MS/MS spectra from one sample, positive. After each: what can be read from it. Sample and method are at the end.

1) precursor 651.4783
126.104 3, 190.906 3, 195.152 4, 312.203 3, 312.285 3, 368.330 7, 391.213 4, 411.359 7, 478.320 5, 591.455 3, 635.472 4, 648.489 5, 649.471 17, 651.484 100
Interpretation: Precursor loses C2H4O2 to 591.455. No formula scored well. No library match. Elutes at 9.0 min.

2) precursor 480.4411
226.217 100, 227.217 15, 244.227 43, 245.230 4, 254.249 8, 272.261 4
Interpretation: Best ion formula, uncertain: C30H58NO3+. This scan alone may not settle the call. Elutes at 9.1 min.

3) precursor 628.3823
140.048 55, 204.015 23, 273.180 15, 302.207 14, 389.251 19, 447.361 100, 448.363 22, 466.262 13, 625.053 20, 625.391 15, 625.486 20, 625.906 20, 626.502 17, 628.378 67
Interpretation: No formula scored well. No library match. Elutes at 9.2 min.

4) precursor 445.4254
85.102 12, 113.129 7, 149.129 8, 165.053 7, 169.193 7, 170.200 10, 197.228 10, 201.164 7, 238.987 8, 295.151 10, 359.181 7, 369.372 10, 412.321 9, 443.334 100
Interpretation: Best ion formula, uncertain: C27H57O4+. This scan alone may not settle the call. Some main peaks are unassigned, so the spectrum may be mixed. Elutes at 9.3 min.

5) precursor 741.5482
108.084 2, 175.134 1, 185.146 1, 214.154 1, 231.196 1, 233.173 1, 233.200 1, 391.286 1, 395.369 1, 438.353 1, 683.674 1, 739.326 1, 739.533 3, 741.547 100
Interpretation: No formula scored well. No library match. Elutes at 9.3 min.

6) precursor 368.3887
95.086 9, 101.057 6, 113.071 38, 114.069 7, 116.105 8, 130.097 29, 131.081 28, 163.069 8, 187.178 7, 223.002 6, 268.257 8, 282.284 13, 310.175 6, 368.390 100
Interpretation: By mass alone: 131.081 C5H11N2O2+, 130.097 C5H12N3O+, 113.071 C5H9N2O+. No formula scored well. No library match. Elutes at 9.4 min.

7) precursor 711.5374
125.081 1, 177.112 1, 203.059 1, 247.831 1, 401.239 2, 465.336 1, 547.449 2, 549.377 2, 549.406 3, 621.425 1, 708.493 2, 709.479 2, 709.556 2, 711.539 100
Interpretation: No formula scored well. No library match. Elutes at 9.5 min.

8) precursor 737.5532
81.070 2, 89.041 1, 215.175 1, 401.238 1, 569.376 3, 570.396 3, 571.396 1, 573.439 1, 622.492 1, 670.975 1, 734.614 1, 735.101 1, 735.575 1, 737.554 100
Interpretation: By mass alone: 81.070 C6H9+. No formula scored well. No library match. Elutes at 9.6 min.

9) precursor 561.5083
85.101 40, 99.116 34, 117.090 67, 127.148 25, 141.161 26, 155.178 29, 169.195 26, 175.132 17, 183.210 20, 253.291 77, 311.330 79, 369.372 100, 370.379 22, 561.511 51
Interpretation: By mass alone: 127.148 C9H19+, 99.116 C7H15+, 85.101 C6H13+. No formula scored well. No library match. Elutes at 9.7 min.
